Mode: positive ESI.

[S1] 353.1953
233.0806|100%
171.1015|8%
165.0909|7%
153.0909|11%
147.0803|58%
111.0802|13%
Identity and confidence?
Likely formula C19H28O6 ([M+H]+, ion C19H29O6+). tR 6.0 min.

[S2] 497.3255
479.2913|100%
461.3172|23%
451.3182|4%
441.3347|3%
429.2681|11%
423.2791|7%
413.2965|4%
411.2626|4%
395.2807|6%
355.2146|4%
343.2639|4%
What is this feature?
Best ion formula, uncertain: C31H45O5+. A better scan would help confirm this. Much of the strong signal is not assigned to this ion. tR 5.9 min.

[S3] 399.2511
399.2517|40% C18H40O7P+ (precursor)
381.2415|36%
363.2313|5%
343.1898|11%
339.1956|3%
331.1893|3%
329.2101|5%
325.1787|6%
299.1615|22% C12H28O6P+
275.1275|62%
243.0990|4%
219.0648|11%
199.0727|100% C6H16O5P+
143.0102|19% C2H8O5P+
124.9996|5% C2H6O4P+
101.0957|14% C6H13O+
98.9839|8% H4O4P+
Best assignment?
[M+H]+ of C18H39O7P; best candidate, uncertain: Tri(butoxyethyl)phosphate, CCCCOCCOP(=O)(OCCOCCCC)OCCOCCCC. tR 6.1 min.
Candidates for C18H39O7P [M+H]+, with the chance of each: 56% Tri(butoxyethyl)phosphate, CCCCOCCOP(=O)(OCCOCCCC)OCCOCCCC | 44% other

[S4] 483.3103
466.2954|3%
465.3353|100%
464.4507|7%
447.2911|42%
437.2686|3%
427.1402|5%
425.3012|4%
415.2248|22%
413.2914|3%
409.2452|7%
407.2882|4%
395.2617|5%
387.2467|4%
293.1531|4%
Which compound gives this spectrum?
Ion formula C30H43O5+; adduct and structure open. A better scan would help confirm this. Much of the strong signal is not assigned to this ion. tR 5.8 min.

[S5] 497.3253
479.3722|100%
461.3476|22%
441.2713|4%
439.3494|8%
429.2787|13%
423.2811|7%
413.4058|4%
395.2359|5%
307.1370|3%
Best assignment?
Ion formula C31H45O5+; adduct and structure open. A better scan would help confirm this. Much of the strong signal is not assigned to this ion. tR 6.0 min.

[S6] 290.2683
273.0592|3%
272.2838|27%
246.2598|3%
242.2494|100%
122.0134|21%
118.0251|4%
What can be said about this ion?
Best ion formula, uncertain: C16H36NO3+. A better scan would help confirm this. tR 6.0 min.

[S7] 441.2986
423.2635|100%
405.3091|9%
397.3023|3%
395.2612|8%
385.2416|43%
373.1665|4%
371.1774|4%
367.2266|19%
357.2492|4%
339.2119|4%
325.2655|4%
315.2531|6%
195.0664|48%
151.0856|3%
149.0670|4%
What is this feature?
Ion formula C28H41O4+; adduct and structure open. A better scan would help confirm this. Much of the strong signal is not assigned to this ion. tR 6.0 min.

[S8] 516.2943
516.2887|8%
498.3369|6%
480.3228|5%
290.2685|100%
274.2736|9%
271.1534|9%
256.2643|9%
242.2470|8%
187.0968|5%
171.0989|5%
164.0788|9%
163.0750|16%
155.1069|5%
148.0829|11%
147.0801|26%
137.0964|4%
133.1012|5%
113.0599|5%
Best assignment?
By mass alone: 155.1069 C9H15O2+, 113.0599 C6H9O2+. Formula: undetermined. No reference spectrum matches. tR 5.9 min.

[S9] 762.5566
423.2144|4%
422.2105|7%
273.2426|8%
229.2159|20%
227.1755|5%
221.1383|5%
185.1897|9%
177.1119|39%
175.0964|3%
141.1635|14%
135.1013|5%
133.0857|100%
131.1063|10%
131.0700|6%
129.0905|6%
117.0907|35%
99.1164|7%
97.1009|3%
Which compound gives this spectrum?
By mass alone: 141.1635 C10H21+, 133.0857 C6H13O3+, 131.1063 C7H15O2+, 131.0700 C6H11O3+, 129.0905 C7H13O2+, 117.0907 C6H13O2+, 99.1164 C7H15+. Commonly read as 133.0857 (polyethylene glycol unit), though other structures fit. Formula: undetermined. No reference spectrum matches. tR 6.0 min.

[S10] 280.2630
280.2628|100% C18H34NO+ (precursor)
263.2365|85% C18H31O+
245.2260|66% C18H29+
179.1793|9% C13H23+
175.1478|8%
165.1636|9% C12H21+
163.1479|8% C12H19+
161.1322|10%
149.1322|10% C11H17+
147.1167|9% C11H15+
135.1166|9% C10H15+
133.1009|9% C10H13+
128.1068|8% C7H14NO+
123.1165|12% C9H15+
121.1009|9% C9H13+
114.0910|9% C6H12NO+
109.1009|18% C8H13+
95.0851|16% C7H11+
What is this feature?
Likely the lipid FA 18:2 amide (C18H33NO, [M+H]+). tR 5.9 min.

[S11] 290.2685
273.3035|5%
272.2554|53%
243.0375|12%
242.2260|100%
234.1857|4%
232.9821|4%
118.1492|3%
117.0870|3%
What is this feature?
Best ion formula, uncertain: C16H36NO3+. A better scan would help confirm this. tR 6.1 min.

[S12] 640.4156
623.3699|3%
622.4641|27%
612.4805|51%
611.5311|4%
604.3615|3%
595.4951|5%
541.3580|10% C29H51NO8+•
527.4229|43%
526.5677|4%
493.3539|5%
445.3131|14%
427.3022|24%
214.1068|46% C10H16NO4+
196.1075|100% C9H14N3O2+
186.0941|5%
What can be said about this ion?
[M+H]+ of C33H57N3O9; best candidate, uncertain: Enniatin B, CC(C)C1OC(=O)C(C(C)C)N(C)C(=O)C(C(C)C)OC(=O)C(C(C)C)N(C)C(=O)C(C(C)C)OC(=O)C(C(C)C)N(C)C1=O. A better scan would help confirm this. tR 6.0 min.
Candidates for C33H57N3O9 [M+H]+, with the chance of each: 59% Enniatin B, CC(C)C1OC(=O)C(C(C)C)N(C)C(=O)C(C(C)C)OC(=O)C(C(C)C)N(C)C(=O)C(C(C)C)OC(=O)C(C(C)C)N(C)C1=O | 5% CCC(C)C1OC(=O)C(C(C)C)NC(=O)C(C(C)C)OC(=O)C(C(C)C)N(C)C(=O)C(C(C)C)OC(=O)C(C(C)C)N(C)C1=O | 5% CCCC1OC(=O)C(C(C)C)N(C)C(=O)C(CCC)OC(=O)C(C(C)C)N(C)C(=O)C(CCC)OC(=O)C(C(C)C)N(C)C1=O | 31% other

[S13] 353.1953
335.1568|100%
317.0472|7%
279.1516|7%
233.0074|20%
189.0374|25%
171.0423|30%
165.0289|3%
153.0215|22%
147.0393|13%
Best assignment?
Ion formula C19H29O6+; adduct and structure open. A better scan would help confirm this. Much of the strong signal is not assigned to this ion. tR 6.0 min.

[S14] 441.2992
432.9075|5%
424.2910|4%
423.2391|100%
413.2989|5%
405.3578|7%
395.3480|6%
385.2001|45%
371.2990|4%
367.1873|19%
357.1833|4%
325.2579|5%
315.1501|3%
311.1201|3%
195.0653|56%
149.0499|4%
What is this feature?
Ion formula C28H41O4+; adduct and structure open. A better scan would help confirm this. Much of the strong signal is not assigned to this ion. tR 6.1 min.

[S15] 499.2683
153.0909|5% C9H13O2+
147.0802|100% C10H11O+
133.1009|100% C10H13+
119.0852|13% C9H11+
111.0802|4%
91.0537|7% C7H7+
Best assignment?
Best ion formula, uncertain: C29H39O7+. tR 5.9 min.

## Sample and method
Source given for the study: soil microbial community
Instrument: LTQ Orbitrap Velos Pro
Sample metadata: material: arid grassland soil; time: 20 min after wet-up; method: LC-MS/MS positive mode, reversed-phase lipidomics; treatment: rewetting with water to 19% gravimetric water
Study: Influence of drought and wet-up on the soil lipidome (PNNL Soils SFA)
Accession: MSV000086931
